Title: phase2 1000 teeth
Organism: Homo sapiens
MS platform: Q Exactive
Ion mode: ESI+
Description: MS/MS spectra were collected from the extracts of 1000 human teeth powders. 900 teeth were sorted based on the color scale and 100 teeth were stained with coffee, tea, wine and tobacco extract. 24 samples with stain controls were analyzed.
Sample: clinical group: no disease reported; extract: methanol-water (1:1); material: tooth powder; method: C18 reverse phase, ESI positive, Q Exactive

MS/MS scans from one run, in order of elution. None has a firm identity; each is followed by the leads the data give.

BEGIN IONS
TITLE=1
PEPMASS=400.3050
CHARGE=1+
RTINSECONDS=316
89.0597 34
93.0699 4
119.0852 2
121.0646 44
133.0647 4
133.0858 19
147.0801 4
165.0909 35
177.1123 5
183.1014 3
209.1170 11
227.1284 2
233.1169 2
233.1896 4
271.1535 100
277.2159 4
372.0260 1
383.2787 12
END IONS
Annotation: Likely Triton X-45(n=4), CC(C)(C)CC(C)(C)c1ccc(OCCOCCOCCOCCO)cc1 (C22H38O5, [M+NH4]+). Likely class: Benzene and substituted derivatives. Confidence 0.79.
Structure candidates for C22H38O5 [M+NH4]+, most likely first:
Triton X-45(n=4), CC(C)(C)CC(C)(C)c1ccc(OCCOCCOCCOCCO)cc1 79%
something else 21%

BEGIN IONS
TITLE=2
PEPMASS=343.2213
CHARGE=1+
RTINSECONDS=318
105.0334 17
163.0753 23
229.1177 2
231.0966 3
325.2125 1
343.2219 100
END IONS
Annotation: Candidate ion formulas, none certain: C17H31N2O5+ (score 0.88, explains 100%). The first would be C17H30N2O5 as [M+H]+.

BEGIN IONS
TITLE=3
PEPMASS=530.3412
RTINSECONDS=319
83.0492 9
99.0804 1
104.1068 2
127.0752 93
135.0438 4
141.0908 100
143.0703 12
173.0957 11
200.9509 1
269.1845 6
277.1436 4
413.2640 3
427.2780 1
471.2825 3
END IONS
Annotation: Ion formula probably C26H48N3O8+. Likely class: Carboxylic acids and derivatives. A better scan would help confirm this. Confidence 0.75.

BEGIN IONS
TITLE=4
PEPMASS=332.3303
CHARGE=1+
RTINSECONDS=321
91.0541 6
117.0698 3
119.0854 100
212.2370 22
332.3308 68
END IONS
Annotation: [M]+ of C23H42N; probably dodecyl-[(4-ethylphenyl)methyl]-dimethylazanium, CCCCCCCCCCCC[N+](C)(C)Cc1ccc(CC)cc1 or a near isomer. Likely class: Benzene and substituted derivatives. Confidence 0.72.
Structure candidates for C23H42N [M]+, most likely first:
dodecyl-[(4-ethylphenyl)methyl]-dimethylazanium, CCCCCCCCCCCC[N+](C)(C)Cc1ccc(CC)cc1 72%
something else 28%

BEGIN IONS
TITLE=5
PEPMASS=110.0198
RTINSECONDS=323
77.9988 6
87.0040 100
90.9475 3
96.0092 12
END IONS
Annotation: Likely magnesium adduct ion: MgC2H4N3O+. Confidence 0.92.

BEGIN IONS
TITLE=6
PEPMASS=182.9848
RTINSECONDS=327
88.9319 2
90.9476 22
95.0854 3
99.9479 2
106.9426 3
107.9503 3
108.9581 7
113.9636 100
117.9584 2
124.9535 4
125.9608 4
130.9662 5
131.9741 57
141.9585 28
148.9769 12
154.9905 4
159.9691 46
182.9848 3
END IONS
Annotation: Likely iron adduct ion: FeC5H7N2O2+. Confidence 0.91.

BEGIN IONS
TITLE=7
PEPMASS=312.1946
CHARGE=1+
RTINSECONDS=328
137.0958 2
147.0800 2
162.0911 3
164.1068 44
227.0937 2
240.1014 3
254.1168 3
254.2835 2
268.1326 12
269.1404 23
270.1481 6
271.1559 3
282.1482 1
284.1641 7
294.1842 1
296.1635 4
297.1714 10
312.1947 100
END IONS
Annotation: [M+H]+ of C20H25NO2; a weak lead is CC1=CC(=O)C(C(C)C)=CC1=Nc1cc(C(C)C)c(O)cc1C or something close to it. Confidence 0.51.
Structure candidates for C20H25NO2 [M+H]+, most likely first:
CC1=CC(=O)C(C(C)C)=CC1=Nc1cc(C(C)C)c(O)cc1C 41%
something else 59%

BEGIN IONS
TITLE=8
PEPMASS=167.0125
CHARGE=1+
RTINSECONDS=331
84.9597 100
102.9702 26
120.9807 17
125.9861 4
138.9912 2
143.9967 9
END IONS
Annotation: Likely inorganic or metal-containing ion. Confidence 0.80.

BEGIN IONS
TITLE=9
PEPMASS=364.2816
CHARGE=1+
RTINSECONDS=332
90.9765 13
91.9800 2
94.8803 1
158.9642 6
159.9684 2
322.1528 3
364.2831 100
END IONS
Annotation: Ion formula C20H39NNaO3+; adduct and structure open. This ion alone may not settle the call.

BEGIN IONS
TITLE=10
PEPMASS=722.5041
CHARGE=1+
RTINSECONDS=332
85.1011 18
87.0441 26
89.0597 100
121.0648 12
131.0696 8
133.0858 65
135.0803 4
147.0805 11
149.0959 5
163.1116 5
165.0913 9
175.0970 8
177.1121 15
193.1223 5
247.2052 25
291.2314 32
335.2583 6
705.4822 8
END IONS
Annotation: [M+NH4]+ of C37H68O12; a weak lead is CCCCCCCCCc1ccc(OCCOCCOCCOCCOCCOCCOCCOCCOCCOCCOCCO)cc1 or something close to it. Likely class: Phenol ethers. Confidence 0.52.
Structure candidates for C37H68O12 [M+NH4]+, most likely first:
CCCCCCCCCc1ccc(OCCOCCOCCOCCOCCOCCOCCOCCOCCOCCOCCO)cc1 37%
CCCCCCC(C)(C)c1ccc(OCCOCCOCCOCCOCCOCCOCCOCCOCCOCCOCCO)cc1 11%
CCC(C)CCC(CC)c1ccc(OCCOCCOCCOCCOCCOCCOCCOCCOCCOCCOCCO)cc1 6%
something else 46%

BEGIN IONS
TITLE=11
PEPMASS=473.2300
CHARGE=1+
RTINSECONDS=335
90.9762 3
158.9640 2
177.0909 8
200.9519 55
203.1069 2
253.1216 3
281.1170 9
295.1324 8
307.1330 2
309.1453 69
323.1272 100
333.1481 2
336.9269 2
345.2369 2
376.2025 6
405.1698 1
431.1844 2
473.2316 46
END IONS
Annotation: Ion formula probably C28H34NaO5+. This ion alone may not settle the call. Confidence 0.81.

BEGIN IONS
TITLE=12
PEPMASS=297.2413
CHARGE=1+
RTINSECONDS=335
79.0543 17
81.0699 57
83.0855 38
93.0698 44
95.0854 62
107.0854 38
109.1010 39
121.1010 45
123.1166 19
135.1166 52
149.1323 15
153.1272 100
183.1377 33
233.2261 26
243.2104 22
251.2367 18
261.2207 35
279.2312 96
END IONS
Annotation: Probably FA 18:2;O, C18H32O3, as [M+H]+. Confidence 0.86.

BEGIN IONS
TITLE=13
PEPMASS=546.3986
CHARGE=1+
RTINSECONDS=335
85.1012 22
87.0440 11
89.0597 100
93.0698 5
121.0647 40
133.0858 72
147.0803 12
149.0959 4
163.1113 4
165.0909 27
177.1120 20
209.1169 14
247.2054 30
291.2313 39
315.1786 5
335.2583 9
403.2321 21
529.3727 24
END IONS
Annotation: [M+NH4]+ of C29H52O8; a weak lead is CCCCCCCCCc1ccc(OCCOCCOCCOCCOCCOCCOCCO)cc1 or something close to it. Likely class: Benzene and substituted derivatives. Confidence 0.52.
Structure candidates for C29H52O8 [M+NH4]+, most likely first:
CCCCCCCCCc1ccc(OCCOCCOCCOCCOCCOCCOCCO)cc1 22%
CCCCCCC(C)(C)c1ccc(OCCOCCOCCOCCOCCOCCOCCO)cc1 18%
something else 60%

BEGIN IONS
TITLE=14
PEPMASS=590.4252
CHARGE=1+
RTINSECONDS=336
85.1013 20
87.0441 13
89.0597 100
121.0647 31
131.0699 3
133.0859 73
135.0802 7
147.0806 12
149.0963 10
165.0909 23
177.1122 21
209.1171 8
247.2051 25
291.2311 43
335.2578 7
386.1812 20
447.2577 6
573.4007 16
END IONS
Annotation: [M+NH4]+ of C31H56O9; a weak lead is CCCCCCCCCc1ccc(OCCOCCOCCOCCOCCOCCOCCOCCO)cc1 or something close to it. Likely class: Phenol ethers. Confidence 0.52.
Structure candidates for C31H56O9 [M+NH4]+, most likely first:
CCCCCCCCCc1ccc(OCCOCCOCCOCCOCCOCCOCCOCCO)cc1 30%
CCCCCCC(C)(C)c1ccc(OCCOCCOCCOCCOCCOCCOCCOCCO)cc1 20%
something else 50%

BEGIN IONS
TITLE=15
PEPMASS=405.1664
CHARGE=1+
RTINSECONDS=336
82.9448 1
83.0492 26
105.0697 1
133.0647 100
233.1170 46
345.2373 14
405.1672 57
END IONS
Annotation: Ion formula probably C23H26NaO5+. A better scan would help confirm this. Confidence 0.72.
Structure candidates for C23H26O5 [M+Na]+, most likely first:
COc1ccc(C2CC(=O)c3c(OC)cc(OC)c(CC=C(C)C)c3O2)cc1 13%
something else 87%

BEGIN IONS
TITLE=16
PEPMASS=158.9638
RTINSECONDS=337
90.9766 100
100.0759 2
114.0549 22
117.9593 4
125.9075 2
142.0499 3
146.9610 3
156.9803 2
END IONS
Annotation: Likely inorganic or metal-containing ion. Confidence 0.65.

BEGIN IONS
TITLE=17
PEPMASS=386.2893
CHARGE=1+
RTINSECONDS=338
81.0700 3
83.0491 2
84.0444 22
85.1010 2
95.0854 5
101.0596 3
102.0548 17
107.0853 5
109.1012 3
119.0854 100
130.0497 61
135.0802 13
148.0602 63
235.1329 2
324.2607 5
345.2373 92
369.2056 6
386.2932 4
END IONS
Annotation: [M+H]+ of C21H39NO5; a weak lead is N-Palmitoyl glutamic acid, CCCCCCCCCCCCCCCC(=O)NC(CCC(=O)O)C(=O)O or something close to it. Likely class: Carboxylic acids and derivatives. Confidence 0.66.
Structure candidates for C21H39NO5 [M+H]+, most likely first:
N-Palmitoyl glutamic acid, CCCCCCCCCCCCCCCC(=O)NC(CCC(=O)O)C(=O)O 66%
something else 34%

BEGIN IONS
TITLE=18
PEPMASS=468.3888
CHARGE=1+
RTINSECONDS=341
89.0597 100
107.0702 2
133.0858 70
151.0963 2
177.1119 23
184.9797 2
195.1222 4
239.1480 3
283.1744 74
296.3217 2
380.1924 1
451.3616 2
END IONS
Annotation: C24H54NO7+; most likely C24H50O7 as [M+NH4]+. No structure assigned. Likely class: Organooxygen compounds. Confidence 0.84.
Structure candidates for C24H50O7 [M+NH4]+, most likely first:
Hexaethylene glycol monododecyl ether, CCCCCCCCCCCCOCCOCCOCCOCCOCCOCCO 38%
CCCCCCCCCCC(C)OCCOCCOCCOCCOCCOCCO (in silico) 5%
something else 57%

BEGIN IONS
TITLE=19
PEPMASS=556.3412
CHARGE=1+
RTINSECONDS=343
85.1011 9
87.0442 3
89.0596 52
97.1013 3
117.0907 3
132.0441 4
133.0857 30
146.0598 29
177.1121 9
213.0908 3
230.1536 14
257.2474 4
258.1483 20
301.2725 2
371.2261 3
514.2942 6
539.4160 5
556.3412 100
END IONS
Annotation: Neutral losses: C3H6 to 514.2942. By mass alone: 133.0857 C6H13O3+, 117.0907 C6H13O2+, 97.1013 C7H13+, 89.0596 C4H9O2+, 87.0442 C4H7O2+, 85.1011 C6H13+. Possible markers: 133.0857 (polyethylene glycol unit), 89.0596 (polyethylene glycol unit).

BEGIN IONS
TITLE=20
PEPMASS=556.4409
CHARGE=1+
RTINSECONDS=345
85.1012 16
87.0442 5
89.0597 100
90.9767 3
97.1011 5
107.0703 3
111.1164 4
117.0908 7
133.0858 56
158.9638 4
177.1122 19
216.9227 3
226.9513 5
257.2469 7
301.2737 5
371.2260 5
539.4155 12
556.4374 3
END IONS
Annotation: [M+NH4]+ of C28H58O9; a weak lead is Octaethylene glycol monododecyl ether, CCCCCCCCCCCCOCCOCCOCCOCCOCCOCCOCCOCCO or something close to it. Likely class: Organooxygen compounds. Confidence 0.58.
Structure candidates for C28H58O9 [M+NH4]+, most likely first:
Octaethylene glycol monododecyl ether, CCCCCCCCCCCCOCCOCCOCCOCCOCCOCCOCCOCCO 58%
something else 42%

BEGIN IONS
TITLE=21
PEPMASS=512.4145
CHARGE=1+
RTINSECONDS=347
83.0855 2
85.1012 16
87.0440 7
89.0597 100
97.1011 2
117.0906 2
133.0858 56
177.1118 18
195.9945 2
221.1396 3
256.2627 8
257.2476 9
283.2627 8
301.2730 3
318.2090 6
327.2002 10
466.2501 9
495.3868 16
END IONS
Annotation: [M+NH4]+ of C26H54O8; a weak lead is Dodecylheptaglycol, CCCCCCCCCCCCOCCOCCOCCOCCOCCOCCOCCO or something close to it. Likely class: Organooxygen compounds. Confidence 0.70.
Structure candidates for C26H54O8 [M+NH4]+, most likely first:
Dodecylheptaglycol, CCCCCCCCCCCCOCCOCCOCCOCCOCCOCCOCCO 70%
something else 30%

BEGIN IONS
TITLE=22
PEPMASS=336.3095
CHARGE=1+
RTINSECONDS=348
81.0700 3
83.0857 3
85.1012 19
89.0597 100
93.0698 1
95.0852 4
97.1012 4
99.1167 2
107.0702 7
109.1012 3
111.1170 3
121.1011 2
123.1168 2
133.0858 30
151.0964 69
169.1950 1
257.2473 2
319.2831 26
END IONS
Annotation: [M+NH4]+ of C18H38O4; probably Triethylene Glycol Monododecyl Ether, CCCCCCCCCCCCOCCOCCOCCO or a near isomer. Likely class: Organooxygen compounds. Confidence 0.72.
Structure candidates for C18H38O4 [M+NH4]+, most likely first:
Triethylene Glycol Monododecyl Ether, CCCCCCCCCCCCOCCOCCOCCO 72%
2-[2-[2-(10-methylundecoxy)ethoxy]ethoxy]ethanol, CC(C)CCCCCCCCCOCCOCCOCCO 6%
2-[2-[2-(3-methylundecoxy)ethoxy]ethoxy]ethanol, CCCCCCCCC(C)CCOCCOCCOCCO 5%
2-[2-[2-(9-methylundecoxy)ethoxy]ethoxy]ethanol, CCC(C)CCCCCCCCOCCOCCOCCO 4%
2-[2-[2-(5-methylundecoxy)ethoxy]ethoxy]ethanol, CCCCCCC(C)CCCCOCCOCCOCCO 3%
something else 10%

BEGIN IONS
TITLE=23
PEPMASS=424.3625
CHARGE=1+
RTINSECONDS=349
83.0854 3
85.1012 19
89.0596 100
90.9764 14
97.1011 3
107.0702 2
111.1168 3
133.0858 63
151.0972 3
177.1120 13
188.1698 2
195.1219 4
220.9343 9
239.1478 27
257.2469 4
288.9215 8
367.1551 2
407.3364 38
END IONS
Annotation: [M+NH4]+ of C22H46O6; probably Laureth-5, CCCCCCCCCCCCOCCOCCOCCOCCOCCO or a near isomer. Likely class: Organooxygen compounds. Confidence 0.81.
Structure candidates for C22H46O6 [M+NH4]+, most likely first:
Laureth-5, CCCCCCCCCCCCOCCOCCOCCOCCOCCO 81%
something else 19%

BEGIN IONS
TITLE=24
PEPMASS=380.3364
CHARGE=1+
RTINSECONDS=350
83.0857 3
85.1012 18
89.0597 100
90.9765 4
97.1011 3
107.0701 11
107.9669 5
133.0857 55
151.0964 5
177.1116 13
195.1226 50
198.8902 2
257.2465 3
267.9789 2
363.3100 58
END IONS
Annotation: [M+NH4]+ of C20H42O5; probably 3,6,9,12-Tetraoxatetracosan-1-ol, CCCCCCCCCCCCOCCOCCOCCOCCO or a near isomer. Likely class: Organooxygen compounds. Confidence 0.83.
Structure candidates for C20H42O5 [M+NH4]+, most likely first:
3,6,9,12-Tetraoxatetracosan-1-ol, CCCCCCCCCCCCOCCOCCOCCOCCO 83%
2-[2-[2-[2-(3-methylundecoxy)ethoxy]ethoxy]ethoxy]ethanol, CCCCCCCCC(C)CCOCCOCCOCCOCCO 6%
something else 11%

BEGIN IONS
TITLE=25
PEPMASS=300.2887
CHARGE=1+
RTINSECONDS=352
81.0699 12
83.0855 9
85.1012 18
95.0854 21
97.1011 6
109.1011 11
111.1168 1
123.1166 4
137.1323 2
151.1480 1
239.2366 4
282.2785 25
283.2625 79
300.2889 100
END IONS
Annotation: [M+H]+ of C18H37NO2; probably Palmitoylethanolamide, CCCCCCCCCCCCCCCC(=O)NCCO or a near isomer. Likely class: Organonitrogen compounds. Confidence 0.76.
Structure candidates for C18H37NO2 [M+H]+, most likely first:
Palmitoylethanolamide, CCCCCCCCCCCCCCCC(=O)NCCO 76%
2-aminoethyl hexadecanoate, CCCCCCCCCCCCCCCC(=O)OCCN 4%
something else 20%
